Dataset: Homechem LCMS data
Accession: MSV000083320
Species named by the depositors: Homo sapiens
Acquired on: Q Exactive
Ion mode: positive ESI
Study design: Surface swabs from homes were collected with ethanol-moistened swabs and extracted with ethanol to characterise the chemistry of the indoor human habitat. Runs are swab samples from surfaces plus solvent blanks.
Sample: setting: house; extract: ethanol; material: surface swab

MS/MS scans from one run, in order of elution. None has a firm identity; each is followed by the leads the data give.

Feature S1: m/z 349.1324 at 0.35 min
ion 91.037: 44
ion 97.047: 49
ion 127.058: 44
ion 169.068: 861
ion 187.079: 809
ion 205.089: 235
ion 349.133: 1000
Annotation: Neutral losses: C6H10O5 to 187.079, C6H12O6 to 169.068.

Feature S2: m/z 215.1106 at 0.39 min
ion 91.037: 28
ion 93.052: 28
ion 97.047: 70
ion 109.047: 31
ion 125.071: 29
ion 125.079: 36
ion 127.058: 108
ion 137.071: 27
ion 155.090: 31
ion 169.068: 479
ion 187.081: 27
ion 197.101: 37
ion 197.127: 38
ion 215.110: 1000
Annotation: Neutral losses: C2H6O to 169.068. Tentative formulas, best first: C11H19O2S+ 0.15.

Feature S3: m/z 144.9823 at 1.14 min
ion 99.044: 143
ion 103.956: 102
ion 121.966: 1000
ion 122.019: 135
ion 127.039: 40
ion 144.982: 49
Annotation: Likely inorganic or metal-containing ion. Estimated probability 0.80.
